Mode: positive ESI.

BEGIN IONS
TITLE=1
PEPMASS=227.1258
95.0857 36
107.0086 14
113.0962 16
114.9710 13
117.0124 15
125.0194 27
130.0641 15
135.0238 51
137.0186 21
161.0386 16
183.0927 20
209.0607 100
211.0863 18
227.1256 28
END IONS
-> By mass alone: 113.0962 C7H13O+. Retention time: 6.1 min.

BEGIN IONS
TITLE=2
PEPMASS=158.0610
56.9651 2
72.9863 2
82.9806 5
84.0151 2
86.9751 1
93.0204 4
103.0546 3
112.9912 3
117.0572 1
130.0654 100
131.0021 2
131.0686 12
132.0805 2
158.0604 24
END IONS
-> Precursor loses CO to 130.0654. By mass alone: 130.0654 C9H8N+. Retention time: 6.3 min.

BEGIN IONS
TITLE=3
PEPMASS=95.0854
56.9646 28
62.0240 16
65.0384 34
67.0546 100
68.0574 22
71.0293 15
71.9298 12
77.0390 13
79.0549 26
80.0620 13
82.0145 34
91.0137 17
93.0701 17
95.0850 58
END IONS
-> Composition C7H11+; not identified further. Retention time: 5.9 min.

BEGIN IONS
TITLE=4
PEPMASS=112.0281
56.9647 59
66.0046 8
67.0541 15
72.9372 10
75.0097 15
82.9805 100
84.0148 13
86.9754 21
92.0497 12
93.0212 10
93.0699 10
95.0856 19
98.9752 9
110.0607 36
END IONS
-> Unknown. Retention time: 7.0 min.

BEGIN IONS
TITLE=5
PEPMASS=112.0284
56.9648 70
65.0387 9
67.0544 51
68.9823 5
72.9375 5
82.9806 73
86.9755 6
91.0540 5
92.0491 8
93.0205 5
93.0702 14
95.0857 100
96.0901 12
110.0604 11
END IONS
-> No confident match or formula. Retention time: 6.1 min.

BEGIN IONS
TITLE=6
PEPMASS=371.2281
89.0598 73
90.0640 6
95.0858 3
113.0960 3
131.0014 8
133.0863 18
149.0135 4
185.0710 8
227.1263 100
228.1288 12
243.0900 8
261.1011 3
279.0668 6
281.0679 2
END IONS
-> By mass alone: 133.0863 C6H13O3+, 89.0598 C4H9O2+. Retention time: 6.5 min.

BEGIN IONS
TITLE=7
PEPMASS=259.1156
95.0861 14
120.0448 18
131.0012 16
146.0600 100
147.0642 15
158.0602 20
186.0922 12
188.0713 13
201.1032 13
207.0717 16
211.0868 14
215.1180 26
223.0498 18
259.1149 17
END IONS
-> By mass alone: 95.0861 C7H11+. Retention time: 6.5 min.

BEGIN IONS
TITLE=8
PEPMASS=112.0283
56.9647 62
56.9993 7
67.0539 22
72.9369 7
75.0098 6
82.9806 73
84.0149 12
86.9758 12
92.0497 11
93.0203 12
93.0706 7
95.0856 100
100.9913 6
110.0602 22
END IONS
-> Unassigned. Retention time: 6.2 min.

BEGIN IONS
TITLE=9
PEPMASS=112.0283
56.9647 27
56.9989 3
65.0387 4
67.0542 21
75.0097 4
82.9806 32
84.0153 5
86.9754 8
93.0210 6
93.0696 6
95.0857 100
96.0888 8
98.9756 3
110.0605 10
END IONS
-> Unassigned. Retention time: 6.1 min.

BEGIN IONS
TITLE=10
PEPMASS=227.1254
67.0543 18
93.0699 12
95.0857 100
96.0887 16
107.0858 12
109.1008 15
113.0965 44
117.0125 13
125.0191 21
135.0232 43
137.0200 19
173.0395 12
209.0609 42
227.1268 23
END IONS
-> By mass alone: 113.0965 C7H13O+. Retention time: 5.9 min.

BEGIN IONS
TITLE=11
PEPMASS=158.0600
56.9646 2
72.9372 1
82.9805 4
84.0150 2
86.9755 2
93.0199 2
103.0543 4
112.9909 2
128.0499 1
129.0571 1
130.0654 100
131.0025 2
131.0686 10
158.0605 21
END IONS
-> Ion formula probably C10H8NO+. This spectrum alone may not be enough to confirm it. Retention time: 6.2 min.
Assigned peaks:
103.0543 = C8H7+ loss of C2HNO
130.0654 = C9H8N+ loss of CO
158.0605 = C10H8NO+ (precursor)
Ranked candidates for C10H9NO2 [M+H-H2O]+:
Indole-3-acetic acid, O=C(O)Cc1c[nH]c2ccccc12 (0.38)
none of these (0.62)

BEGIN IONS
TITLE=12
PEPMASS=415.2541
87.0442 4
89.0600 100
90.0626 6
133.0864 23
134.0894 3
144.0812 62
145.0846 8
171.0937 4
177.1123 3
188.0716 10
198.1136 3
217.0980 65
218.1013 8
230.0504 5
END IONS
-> By mass alone: 144.0812 C10H10N+, 133.0864 C6H13O3+, 89.0600 C4H9O2+. Retention time: 7.0 min.

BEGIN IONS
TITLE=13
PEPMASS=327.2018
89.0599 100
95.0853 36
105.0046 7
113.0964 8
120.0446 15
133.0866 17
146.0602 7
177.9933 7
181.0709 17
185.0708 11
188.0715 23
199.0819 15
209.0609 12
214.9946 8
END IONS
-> [M+H]+ of C14H30O8; best candidate, uncertain: heptaethylene glycol, OCCOCCOCCOCCOCCOCCOCCO. Retention time: 6.0 min.
Assigned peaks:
89.0599 = C4H9O2+
95.0853 = C7H11+
113.0964 = C7H13O+
133.0866 = C6H13O3+
181.0709 = C6H13O6+
199.0819 = C6H15O7+
Ranked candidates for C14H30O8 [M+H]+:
heptaethylene glycol, OCCOCCOCCOCCOCCOCCOCCO (0.58)
none of these (0.42)

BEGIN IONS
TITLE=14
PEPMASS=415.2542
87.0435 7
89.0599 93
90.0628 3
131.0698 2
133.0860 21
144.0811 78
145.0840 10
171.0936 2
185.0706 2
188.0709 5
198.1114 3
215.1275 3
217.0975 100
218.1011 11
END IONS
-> By mass alone: 144.0811 C10H10N+, 133.0860 C6H13O3+, 89.0599 C4H9O2+. Retention time: 6.9 min.

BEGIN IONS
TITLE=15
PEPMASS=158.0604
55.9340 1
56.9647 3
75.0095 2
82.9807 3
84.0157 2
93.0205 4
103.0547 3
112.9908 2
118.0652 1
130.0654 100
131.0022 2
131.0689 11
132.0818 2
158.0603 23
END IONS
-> Ion formula probably C10H8NO+. This spectrum alone may not be enough to confirm it. Retention time: 6.1 min.
Assigned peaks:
130.0654 = C9H8N+ loss of CO
158.0603 = C10H8NO+ (precursor)
Ranked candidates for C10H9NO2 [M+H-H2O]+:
Indole-3-acetic acid, O=C(O)Cc1c[nH]c2ccccc12 (0.28)
none of these (0.72)

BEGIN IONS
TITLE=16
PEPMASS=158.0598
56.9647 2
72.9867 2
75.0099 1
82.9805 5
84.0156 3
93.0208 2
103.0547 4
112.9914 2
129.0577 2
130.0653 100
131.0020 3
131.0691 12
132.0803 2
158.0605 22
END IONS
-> Ion formula probably C10H8NO+. This spectrum alone may not be enough to confirm it. Retention time: 6.2 min.
Assigned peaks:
130.0653 = C9H8N+ loss of CO
158.0605 = C10H8NO+ (precursor)
Ranked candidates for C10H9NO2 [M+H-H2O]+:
Indole-3-acetic acid, O=C(O)Cc1c[nH]c2ccccc12 (0.33)
none of these (0.67)

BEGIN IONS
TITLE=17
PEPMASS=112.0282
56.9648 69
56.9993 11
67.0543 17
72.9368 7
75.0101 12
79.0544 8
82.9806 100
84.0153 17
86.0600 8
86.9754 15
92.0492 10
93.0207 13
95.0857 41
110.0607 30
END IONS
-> No confident match or formula. Retention time: 7.0 min.

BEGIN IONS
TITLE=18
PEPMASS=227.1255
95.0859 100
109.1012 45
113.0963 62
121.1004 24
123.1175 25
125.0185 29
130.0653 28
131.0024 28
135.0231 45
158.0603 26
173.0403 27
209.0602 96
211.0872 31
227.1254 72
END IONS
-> By mass alone: 130.0653 C9H8N+, 113.0963 C7H13O+. Retention time: 6.0 min.

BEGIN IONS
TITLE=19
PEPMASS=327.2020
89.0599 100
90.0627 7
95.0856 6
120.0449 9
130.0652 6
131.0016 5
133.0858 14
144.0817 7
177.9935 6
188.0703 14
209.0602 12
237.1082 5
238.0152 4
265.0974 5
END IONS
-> [M+H]+ of C14H30O8; best candidate, uncertain: heptaethylene glycol, OCCOCCOCCOCCOCCOCCOCCO. Retention time: 6.1 min.
Assigned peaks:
89.0599 = C4H9O2+
95.0856 = C7H11+
133.0858 = C6H13O3+
Ranked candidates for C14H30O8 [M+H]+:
heptaethylene glycol, OCCOCCOCCOCCOCCOCCOCCO (0.58)
none of these (0.42)

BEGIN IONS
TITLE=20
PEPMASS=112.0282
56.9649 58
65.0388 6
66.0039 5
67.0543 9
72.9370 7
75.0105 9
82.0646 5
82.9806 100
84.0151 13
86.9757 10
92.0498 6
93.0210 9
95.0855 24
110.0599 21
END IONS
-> Not annotated. Retention time: 7.1 min.

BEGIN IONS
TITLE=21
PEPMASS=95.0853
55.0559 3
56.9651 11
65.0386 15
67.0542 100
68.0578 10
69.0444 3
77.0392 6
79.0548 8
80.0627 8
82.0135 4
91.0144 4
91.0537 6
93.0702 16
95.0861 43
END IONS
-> Composition C7H11+; not identified further. A better scan would help confirm this. Retention time: 6.0 min.
Assigned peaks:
65.0386 = C5H5+ loss of C2H6
67.0542 = C5H7+ loss of C2H4
79.0548 = C6H7+ loss of CH4
95.0861 = C7H11+ (precursor)
Ranked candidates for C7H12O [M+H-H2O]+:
bicyclo[3.2.0]heptan-1-ol, OC12CCCC1CC2 (0.08)
Exo-Norborneol, OC1CC2CCC1C2 (0.03)
none of these (0.89)

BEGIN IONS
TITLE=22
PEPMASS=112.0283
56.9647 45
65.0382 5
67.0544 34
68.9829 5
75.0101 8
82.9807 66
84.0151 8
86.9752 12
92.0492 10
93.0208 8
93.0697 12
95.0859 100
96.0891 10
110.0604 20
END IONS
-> No annotation. Retention time: 6.1 min.

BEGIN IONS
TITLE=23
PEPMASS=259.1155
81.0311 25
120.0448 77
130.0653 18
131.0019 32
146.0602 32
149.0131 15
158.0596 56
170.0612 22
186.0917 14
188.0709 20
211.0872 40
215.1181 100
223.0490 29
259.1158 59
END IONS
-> By mass alone: 130.0653 C9H8N+. Retention time: 6.6 min.

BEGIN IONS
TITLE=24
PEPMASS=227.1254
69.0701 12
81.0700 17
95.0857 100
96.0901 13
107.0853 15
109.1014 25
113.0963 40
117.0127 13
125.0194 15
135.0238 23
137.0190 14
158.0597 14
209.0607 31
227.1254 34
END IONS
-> By mass alone: 113.0963 C7H13O+, 69.0701 C5H9+. Retention time: 6.0 min.

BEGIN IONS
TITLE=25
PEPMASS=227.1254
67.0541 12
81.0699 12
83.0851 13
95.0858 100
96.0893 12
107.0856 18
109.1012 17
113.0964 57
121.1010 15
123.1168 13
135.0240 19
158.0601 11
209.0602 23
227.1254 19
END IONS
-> By mass alone: 113.0964 C7H13O+, 83.0851 C6H11+. Retention time: 6.0 min.

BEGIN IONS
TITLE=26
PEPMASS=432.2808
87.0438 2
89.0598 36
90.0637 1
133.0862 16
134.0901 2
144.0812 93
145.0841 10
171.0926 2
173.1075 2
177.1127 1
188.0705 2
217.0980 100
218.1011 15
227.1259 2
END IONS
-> Ion formula probably C18H42NO10+. This spectrum alone may not be enough to confirm it. Retention time: 7.0 min.
Assigned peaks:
89.0598 = C4H9O2+
133.0862 = C6H13O3+

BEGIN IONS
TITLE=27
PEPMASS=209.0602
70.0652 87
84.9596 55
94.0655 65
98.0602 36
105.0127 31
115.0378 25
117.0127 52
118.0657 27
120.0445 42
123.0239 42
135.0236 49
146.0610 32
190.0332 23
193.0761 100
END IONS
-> By mass alone: 118.0657 C8H8N+, 98.0602 C5H8NO+, 94.0655 C6H8N+, 70.0652 C4H8N+. Retention time: 6.2 min.

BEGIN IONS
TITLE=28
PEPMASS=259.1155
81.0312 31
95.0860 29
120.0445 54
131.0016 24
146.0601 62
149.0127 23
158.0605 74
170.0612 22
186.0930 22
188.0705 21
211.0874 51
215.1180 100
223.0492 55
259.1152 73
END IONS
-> By mass alone: 95.0860 C7H11+. Retention time: 6.5 min.

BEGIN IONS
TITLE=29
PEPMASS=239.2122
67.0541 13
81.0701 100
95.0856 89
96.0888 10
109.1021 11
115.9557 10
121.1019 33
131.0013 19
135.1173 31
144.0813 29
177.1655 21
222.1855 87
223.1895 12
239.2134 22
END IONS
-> C14H27N2O+; most likely C14H26N2O as [M+H]+. No structure assigned. Retention time: 7.0 min.
Assigned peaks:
67.0541 = C5H7+
81.0701 = C6H9+
95.0856 = C7H11+
109.1021 = C8H13+
121.1019 = C9H13+
135.1173 = C10H15+
222.1855 = C14H24NO+ loss of NH3
239.2134 = C14H27N2O+ (precursor)

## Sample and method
Mass spectrometer: maXis
Preparation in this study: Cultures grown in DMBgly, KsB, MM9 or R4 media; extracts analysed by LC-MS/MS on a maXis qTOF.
Run type: medium control
Medium: DMBgly
Project: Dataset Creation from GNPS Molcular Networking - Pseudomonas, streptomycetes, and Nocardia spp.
